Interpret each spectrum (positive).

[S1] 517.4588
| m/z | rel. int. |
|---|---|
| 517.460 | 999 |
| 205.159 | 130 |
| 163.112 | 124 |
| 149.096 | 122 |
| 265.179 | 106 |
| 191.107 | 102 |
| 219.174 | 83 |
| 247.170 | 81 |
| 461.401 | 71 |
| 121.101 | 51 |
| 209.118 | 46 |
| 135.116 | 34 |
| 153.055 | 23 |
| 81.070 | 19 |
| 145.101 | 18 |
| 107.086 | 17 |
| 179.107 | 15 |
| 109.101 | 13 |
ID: Ion formula probably C34H61O3+. Confidence 0.51. Elutes at 425 s.
Assigned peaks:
  81.070 C6H9+
  107.086 C8H11+
  109.101 C8H13+
  121.101 C9H13+
  135.116 C10H15+
  145.101 C11H13+
  149.096 C10H13O+
  153.055 C8H9O3+
  163.112 C11H15O+
  179.107 C11H15O2+
  191.107 C12H15O2+
  205.159 C14H21O+
  209.118 C12H17O3+
  219.174 C15H23O+
  247.170 C16H23O2+
  265.179 C16H25O3+
  461.401 C30H53O3+ (loss of C4H8)
  517.460 C34H61O3+ precursor

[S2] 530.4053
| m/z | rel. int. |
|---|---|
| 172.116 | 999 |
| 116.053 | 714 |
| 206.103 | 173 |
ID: Ion formula probably C30H60NO2S2+. Confidence 0.76. Elutes at 426 s.
Assigned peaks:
  116.053 C5H10NS+
  172.116 C9H18NS+
  206.103 C9H20NS2+

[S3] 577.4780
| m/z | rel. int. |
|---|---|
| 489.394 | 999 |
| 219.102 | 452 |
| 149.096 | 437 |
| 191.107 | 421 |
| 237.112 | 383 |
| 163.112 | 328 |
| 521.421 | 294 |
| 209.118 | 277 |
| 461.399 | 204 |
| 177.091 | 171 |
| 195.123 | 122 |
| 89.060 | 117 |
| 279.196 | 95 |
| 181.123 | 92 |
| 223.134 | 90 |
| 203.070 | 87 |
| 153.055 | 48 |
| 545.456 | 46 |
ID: By mass alone: 89.060 C4H9O2+. Tentative formulas, best first: C31H65N2O7+, score 0.18. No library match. Elutes at 434 s.

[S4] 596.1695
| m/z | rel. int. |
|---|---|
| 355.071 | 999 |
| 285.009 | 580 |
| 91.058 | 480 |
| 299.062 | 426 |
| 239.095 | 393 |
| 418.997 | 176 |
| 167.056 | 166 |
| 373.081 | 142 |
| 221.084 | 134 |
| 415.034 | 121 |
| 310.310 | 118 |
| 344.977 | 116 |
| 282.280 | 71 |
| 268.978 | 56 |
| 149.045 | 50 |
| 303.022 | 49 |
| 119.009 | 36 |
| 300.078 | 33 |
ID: Likely siloxane background ion. Confidence 0.95. Elutes at 434 s.

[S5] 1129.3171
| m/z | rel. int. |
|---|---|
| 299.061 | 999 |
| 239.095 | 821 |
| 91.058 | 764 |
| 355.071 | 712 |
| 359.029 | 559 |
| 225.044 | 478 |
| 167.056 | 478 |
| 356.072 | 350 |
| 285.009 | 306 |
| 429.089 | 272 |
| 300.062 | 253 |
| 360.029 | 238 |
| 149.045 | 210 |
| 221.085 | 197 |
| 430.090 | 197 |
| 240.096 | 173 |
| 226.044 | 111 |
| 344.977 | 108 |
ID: Likely siloxane background ion. Confidence 0.95. Elutes at 440 s.

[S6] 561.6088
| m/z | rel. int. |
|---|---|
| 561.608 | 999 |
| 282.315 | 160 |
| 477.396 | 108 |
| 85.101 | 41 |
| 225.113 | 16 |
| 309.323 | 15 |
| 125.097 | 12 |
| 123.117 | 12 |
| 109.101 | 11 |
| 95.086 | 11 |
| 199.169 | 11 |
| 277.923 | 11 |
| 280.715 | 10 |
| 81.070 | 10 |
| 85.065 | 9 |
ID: By mass alone: 123.117 C9H15+, 109.101 C8H13+, 95.086 C7H11+, 85.101 C6H13+, 81.070 C6H9+. No confident formula. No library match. Elutes at 441 s.

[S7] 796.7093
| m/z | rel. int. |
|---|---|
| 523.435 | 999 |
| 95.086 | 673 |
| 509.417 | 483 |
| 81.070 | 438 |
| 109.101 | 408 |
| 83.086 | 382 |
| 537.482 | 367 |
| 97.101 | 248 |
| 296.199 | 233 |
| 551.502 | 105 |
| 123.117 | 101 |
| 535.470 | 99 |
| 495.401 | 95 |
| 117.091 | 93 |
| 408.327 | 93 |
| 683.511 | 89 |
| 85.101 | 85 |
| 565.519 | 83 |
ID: By mass alone: 123.117 C9H15+, 109.101 C8H13+, 97.101 C7H13+, 95.086 C7H11+, 85.101 C6H13+, 83.086 C6H11+, 81.070 C6H9+. No confident formula. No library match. Elutes at 442 s.

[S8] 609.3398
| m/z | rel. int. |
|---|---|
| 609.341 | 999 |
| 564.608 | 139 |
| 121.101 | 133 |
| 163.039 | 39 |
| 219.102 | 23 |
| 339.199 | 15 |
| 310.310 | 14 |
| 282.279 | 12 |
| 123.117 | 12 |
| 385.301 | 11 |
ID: Composition C34H50NaO8+; not identified further. Class: Benzene and substituted derivatives. This ion alone may not settle the call. Confidence 0.96. Elutes at 443 s.
Assigned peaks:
  121.101 C9H13+
  123.117 C9H15+
  163.039 C9H7O3+
  219.102 C13H15O3+
  609.341 C34H50NaO8+ precursor

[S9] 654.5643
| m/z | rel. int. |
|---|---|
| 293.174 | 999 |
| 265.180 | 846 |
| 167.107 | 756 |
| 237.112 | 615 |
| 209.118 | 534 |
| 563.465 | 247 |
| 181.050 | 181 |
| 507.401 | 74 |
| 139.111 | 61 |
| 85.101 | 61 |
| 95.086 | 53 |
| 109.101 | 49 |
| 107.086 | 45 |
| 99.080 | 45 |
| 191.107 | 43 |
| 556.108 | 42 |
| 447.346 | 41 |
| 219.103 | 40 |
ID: Ion formula probably C39H76NO6+. Elutes at 445 s.
Assigned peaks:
  85.101 C6H13+
  95.086 C7H11+
  99.080 C6H11O+
  107.086 C8H11+
  109.101 C8H13+
  139.111 C9H15O+
  167.107 C10H15O2+
  181.050 C9H9O4+
  191.107 C12H15O2+
  209.118 C12H17O3+
  219.103 C13H15O3+
  237.112 C13H17O4+
  265.180 C16H25O3+
  293.174 C17H25O4+

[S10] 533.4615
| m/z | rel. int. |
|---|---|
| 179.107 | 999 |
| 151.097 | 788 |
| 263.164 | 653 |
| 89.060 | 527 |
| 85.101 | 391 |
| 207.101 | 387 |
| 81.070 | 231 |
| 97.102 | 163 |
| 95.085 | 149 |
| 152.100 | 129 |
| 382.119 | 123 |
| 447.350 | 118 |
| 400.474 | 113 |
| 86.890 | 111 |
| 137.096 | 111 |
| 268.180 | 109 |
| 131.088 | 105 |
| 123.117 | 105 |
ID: Tentative formulas, best first: C31H65O4S+, score 0.83; C34H61O4+, score 0.11. The first would be C31H64O4S as [M+H]+. If C31H65O4S+: main product ions: 447.350 C25H51O4S+, 151.097 C6H15O4+, 137.096 C9H13O+, 131.088 C7H15S+, 123.117 C9H15+, 97.102 C7H13+, 95.085 C7H11+, 85.101 C6H13+, 81.070 C6H9+. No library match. Elutes at 449 s.

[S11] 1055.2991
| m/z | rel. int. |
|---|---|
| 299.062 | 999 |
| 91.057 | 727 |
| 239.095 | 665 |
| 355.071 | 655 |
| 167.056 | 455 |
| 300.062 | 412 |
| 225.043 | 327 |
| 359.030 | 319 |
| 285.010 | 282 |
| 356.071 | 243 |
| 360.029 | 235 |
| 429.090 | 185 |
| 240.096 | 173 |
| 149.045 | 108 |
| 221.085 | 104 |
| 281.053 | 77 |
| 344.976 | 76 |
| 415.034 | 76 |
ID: Likely siloxane background ion. Confidence 0.95. Elutes at 456 s.

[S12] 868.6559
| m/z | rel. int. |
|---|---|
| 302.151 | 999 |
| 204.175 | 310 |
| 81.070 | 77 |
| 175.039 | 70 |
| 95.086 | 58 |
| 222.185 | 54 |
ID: By mass alone: 95.086 C7H11+, 81.070 C6H9+. No confident formula. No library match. Elutes at 456 s.

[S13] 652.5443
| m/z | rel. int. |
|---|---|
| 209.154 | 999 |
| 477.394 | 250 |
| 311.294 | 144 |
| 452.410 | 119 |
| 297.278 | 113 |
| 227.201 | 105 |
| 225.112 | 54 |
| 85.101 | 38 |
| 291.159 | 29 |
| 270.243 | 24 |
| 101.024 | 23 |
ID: Tentative formulas, best first: C39H75NO4P+, score 0.11. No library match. Elutes at 457 s.

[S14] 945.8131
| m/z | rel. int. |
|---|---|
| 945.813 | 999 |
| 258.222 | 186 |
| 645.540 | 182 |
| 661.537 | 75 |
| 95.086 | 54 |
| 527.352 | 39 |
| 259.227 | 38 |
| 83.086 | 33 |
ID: By mass alone: 95.086 C7H11+, 83.086 C6H11+. No confident formula. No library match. Elutes at 458 s.

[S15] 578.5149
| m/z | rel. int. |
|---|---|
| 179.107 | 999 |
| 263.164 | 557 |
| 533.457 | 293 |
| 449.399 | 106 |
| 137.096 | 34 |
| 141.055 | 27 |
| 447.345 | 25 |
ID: Losses from the precursor: C2H7N to 533.457. Tentative formulas, best first: C36H68NO4+, score 0.75. If C36H68NO4+: fragment formulas: 533.457 C34H61O4+, 449.399 C29H53O3+, 263.164 C16H23O3+, 179.107 C11H15O2+. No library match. Elutes at 459 s.

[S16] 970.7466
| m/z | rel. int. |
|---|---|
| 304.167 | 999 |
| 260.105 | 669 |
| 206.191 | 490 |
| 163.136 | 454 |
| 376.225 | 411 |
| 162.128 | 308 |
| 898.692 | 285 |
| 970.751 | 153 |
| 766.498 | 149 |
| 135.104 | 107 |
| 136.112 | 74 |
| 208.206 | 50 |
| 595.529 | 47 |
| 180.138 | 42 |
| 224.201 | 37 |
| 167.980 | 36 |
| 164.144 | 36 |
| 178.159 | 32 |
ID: By mass alone: 162.128 C11H16N+, 136.112 C9H14N+. No confident formula. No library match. Elutes at 462 s.

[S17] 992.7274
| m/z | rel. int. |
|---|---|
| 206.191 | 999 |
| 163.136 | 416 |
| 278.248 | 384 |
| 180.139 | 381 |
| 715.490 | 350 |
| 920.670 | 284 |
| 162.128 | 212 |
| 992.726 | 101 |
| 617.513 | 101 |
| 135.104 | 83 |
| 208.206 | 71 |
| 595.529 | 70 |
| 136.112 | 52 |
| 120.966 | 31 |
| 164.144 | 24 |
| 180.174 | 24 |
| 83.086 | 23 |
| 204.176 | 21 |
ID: By mass alone: 162.128 C11H16N+, 136.112 C9H14N+. No confident formula. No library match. Elutes at 462 s.

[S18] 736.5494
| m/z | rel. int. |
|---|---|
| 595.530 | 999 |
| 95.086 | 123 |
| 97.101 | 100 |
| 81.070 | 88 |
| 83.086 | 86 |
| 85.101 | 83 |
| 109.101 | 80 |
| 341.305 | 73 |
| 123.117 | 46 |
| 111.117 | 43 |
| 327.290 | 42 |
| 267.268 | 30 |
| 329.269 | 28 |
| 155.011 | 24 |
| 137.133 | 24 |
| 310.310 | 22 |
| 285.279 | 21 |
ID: Ion formula probably C39H79NO9P+. This ion alone may not settle the call. Confidence 0.67. Elutes at 463 s.
Assigned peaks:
  81.070 C6H9+
  83.086 C6H11+
  85.101 C6H13+
  95.086 C7H11+
  97.101 C7H13+
  109.101 C8H13+
  111.117 C8H15+
  123.117 C9H15+
  327.290 C20H39O3+
  341.305 C21H41O3+
  595.530 C37H71O5+

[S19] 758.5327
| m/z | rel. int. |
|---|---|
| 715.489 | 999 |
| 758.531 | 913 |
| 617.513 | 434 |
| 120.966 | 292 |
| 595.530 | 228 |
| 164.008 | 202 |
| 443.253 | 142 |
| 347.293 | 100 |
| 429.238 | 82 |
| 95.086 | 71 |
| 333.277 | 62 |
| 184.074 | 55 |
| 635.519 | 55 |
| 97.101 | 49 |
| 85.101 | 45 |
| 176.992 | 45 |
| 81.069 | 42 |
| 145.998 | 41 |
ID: Ion formula probably C39H78NNaO9P+. Class: Glycerophospholipids. This scan alone may not settle the call. Confidence 0.90. Elutes at 464 s.
Assigned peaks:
  81.069 C6H9+
  85.101 C6H13+
  95.086 C7H11+
  97.101 C7H13+
  145.998 C2H6NNaO3P+
  164.008 C2H8NNaO4P+
  176.992 C3H7NaO5P+
  429.238 C20H39NaO6P+
  443.253 C21H41NaO6P+
  617.513 C37H70NaO5+
  715.489 C37H73NaO9P+ (loss of C2H5N)
  758.531 C39H78NNaO9P+ precursor

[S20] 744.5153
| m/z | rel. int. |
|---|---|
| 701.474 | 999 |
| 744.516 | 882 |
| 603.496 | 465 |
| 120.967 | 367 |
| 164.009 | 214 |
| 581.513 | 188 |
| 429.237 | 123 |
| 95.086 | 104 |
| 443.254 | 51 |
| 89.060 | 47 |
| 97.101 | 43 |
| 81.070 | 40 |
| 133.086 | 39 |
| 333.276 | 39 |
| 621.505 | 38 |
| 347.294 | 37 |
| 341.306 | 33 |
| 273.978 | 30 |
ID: A weak lead: PE 33:0;O, C38H76NO9P, [M+Na]+. Confidence 0.80. Elutes at 464 s.
Assigned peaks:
  81.070 C6H9+
  95.086 C7H11+
  97.101 C7H13+
  164.009 C2H8NNaO4P+
  429.237 C20H39NaO6P+
  443.254 C21H41NaO6P+
  603.496 C36H68NaO5+
  701.474 C36H71NaO9P+ (loss of C2H5N)
  744.516 C38H76NNaO9P+ precursor

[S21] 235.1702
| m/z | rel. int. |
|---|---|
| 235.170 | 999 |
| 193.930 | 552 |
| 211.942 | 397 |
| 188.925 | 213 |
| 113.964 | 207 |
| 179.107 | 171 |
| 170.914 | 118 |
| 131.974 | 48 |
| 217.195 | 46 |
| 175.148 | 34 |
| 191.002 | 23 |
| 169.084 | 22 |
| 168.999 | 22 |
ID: Ion formula probably C15H23O2+. The call may need more than this one scan. Much of the strong signal is not assigned to this ion. Elutes at 484 s.

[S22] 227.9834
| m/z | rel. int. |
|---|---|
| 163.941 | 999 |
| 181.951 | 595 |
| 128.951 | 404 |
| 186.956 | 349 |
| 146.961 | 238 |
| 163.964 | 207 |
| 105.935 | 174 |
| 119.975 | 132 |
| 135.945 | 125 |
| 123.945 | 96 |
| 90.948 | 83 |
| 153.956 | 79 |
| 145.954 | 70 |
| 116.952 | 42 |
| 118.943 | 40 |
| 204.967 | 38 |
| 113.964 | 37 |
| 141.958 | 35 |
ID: Likely inorganic or metal-containing ion. Confidence 0.80. Elutes at 486 s.

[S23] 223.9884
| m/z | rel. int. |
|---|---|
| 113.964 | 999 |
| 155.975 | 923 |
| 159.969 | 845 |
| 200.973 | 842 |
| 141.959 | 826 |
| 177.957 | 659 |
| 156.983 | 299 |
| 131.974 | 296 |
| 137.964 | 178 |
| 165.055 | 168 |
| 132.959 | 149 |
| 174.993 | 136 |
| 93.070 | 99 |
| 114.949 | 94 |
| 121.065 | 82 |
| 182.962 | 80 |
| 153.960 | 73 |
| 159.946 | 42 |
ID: Likely inorganic or metal-containing ion. Confidence 0.80. Elutes at 497 s.

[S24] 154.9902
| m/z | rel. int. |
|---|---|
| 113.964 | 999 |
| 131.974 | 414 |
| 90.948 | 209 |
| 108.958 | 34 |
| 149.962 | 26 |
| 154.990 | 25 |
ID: Likely inorganic or metal-containing ion. Confidence 0.80. Elutes at 515 s.

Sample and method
Mass spectrometer: Q-Exactive
Study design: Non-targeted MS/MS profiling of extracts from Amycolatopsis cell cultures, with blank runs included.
Method: Q-Exactive LC-MS/MS
Run type: blank
Title: Amycolatopsis Extracts
Tags: Amycolatopsis, LC-MS/MS, extracts
Accession: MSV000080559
